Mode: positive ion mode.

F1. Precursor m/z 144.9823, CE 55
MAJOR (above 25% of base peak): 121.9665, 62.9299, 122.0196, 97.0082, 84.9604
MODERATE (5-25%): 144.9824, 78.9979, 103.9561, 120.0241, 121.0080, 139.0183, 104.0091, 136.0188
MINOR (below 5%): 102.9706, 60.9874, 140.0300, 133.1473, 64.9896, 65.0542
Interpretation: Reads as inorganic or metal-containing ion. (p = 0.80) The spectrum may be mixed. It comes off at 1061 s.

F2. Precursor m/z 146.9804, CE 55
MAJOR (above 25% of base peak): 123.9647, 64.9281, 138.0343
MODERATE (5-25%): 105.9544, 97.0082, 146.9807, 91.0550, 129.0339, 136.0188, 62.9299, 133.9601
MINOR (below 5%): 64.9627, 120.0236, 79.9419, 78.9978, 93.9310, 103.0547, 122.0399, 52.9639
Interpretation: Reads as inorganic or metal-containing ion. (p = 0.80). It comes off at 1061 s.

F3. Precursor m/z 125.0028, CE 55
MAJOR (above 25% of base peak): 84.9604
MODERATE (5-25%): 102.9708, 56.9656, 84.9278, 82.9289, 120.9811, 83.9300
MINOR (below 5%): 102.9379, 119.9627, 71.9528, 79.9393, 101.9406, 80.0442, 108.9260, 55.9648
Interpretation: Reads as inorganic or metal-containing ion. (p = 0.80). It comes off at 1061 s.

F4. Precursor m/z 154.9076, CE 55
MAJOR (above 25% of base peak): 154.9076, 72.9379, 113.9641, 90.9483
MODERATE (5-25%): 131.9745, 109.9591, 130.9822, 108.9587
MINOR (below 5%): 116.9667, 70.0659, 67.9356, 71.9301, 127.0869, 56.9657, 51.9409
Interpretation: Reads as inorganic or metal-containing ion. (p = 0.80) The spectrum may be mixed. It comes off at 1061 s.

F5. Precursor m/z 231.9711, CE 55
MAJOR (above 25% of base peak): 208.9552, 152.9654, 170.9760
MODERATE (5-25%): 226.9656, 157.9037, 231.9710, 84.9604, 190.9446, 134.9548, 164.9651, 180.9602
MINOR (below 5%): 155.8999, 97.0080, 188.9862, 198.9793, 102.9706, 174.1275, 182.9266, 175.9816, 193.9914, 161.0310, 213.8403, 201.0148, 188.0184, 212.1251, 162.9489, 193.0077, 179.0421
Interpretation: Reads as inorganic or metal-containing ion. (p = 0.80). It comes off at 1062 s.

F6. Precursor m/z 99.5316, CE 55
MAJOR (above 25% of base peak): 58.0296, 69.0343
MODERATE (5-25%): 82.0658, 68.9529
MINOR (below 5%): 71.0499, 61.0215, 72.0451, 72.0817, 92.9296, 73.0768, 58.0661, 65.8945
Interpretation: Unknown. The spectrum may be mixed. It comes off at 1062 s.

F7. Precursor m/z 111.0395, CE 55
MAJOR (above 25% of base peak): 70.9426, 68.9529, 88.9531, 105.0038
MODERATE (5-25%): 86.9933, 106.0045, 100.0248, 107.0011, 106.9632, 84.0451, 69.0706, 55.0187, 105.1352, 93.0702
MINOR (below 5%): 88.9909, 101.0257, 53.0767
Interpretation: No annotation. It comes off at 1062 s.

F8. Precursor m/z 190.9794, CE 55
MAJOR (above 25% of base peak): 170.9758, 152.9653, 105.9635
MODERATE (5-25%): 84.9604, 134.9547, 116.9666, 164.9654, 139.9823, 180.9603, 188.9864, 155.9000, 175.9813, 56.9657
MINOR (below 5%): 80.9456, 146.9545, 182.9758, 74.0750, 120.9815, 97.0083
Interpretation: Reads as inorganic or metal-containing ion. (p = 0.80). It comes off at 1062 s.

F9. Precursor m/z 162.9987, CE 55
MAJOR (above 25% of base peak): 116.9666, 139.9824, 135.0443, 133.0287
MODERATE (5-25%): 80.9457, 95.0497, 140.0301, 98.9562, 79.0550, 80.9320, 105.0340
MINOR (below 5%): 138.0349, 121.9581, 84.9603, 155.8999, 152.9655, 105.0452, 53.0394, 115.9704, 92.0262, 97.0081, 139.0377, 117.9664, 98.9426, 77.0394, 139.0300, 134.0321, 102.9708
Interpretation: No confident match or formula. The spectrum may be mixed. It comes off at 1062 s.

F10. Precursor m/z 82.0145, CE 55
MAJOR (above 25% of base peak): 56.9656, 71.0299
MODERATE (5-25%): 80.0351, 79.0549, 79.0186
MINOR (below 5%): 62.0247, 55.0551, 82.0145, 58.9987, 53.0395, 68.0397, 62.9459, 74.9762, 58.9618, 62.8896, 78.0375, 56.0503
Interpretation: Not annotated. The spectrum may be mixed. It comes off at 1062 s.

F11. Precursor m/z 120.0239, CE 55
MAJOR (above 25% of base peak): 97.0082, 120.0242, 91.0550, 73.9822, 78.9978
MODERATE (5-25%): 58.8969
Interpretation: Losses from the precursor: C2H6O to 73.9822. It comes off at 1063 s.

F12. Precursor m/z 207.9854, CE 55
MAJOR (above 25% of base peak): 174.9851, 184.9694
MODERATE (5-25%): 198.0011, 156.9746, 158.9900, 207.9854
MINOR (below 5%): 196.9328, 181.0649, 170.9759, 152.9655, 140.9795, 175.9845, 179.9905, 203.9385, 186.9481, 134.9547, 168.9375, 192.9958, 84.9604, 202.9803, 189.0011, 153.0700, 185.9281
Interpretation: Reads as inorganic or metal-containing ion. (p = 0.80). It comes off at 1063 s.

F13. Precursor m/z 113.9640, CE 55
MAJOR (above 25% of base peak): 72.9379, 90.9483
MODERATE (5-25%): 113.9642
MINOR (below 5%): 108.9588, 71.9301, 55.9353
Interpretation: Reads as iron adduct ion (FeC2H4NO+). (p = 0.97). It comes off at 1064 s.

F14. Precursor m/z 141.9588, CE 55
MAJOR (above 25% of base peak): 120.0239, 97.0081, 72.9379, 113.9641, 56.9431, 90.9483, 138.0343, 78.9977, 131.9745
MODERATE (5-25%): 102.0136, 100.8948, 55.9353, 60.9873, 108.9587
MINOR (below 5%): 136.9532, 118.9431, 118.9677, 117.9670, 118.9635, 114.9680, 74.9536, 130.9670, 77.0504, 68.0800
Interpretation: Reads as iron adduct ion (FeC3H4NO2+). (p = 0.95). It comes off at 1064 s.

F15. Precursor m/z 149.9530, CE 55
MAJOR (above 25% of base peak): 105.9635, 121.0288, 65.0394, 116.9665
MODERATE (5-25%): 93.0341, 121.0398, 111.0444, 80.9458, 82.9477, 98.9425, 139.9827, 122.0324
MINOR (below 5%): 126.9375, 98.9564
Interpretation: Losses from the precursor: CO2 to 105.9635. It comes off at 1065 s.

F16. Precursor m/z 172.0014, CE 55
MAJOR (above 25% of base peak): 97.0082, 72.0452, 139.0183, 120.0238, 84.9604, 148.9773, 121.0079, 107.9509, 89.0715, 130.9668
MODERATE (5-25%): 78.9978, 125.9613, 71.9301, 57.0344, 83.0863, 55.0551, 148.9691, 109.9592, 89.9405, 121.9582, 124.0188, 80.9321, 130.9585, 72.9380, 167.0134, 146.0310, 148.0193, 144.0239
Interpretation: Unknown. The spectrum may be mixed. It comes off at 1065 s.

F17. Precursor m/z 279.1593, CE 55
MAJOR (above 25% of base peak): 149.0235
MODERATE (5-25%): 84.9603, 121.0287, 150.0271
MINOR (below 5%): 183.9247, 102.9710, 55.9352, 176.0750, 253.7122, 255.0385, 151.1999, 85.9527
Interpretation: Ion C16H23O4+, likely [M+H]+ of C16H22O4; structure open. Likely class: Benzene and substituted derivatives. (p = 0.86). It comes off at 1065 s.
Possible structures for C16H22O4 [M+H]+ (probability): 39% Dibutyl phthalate, CCCCOC(=O)c1ccccc1C(=O)OCCCC; 9% Diisobutyl phthalate, CC(C)COC(=O)c1ccccc1C(=O)OCC(C)C; 52% none of these
Annotated peaks: 149.0235 C8H5O3+ loss of C8H18O; 121.0287 C7H5O2+ loss of C9H18O2

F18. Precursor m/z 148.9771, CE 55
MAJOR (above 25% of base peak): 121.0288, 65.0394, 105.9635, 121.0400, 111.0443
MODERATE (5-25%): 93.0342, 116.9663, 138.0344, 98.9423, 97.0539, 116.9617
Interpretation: Unassigned. The spectrum may be mixed. It comes off at 1065 s.

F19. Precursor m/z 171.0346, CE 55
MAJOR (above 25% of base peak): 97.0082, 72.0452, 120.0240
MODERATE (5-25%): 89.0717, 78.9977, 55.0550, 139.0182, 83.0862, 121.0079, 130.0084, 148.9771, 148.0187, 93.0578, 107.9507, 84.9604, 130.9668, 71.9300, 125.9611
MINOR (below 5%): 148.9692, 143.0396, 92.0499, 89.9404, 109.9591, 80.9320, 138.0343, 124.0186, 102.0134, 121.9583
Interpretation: Low-mass fragments fit 55.0550 C4H7+. It comes off at 1066 s.

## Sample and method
Sample origin: Bacteroides fragilis
Instrument: Thermo Q-Exactive HF
Method: Fmoc-derivatization-LC-HRMS
Time: 24 h
Treatment: 13C-labelled inulin tracer
Strain: ATCC 25285
Material: microbial cells
Study: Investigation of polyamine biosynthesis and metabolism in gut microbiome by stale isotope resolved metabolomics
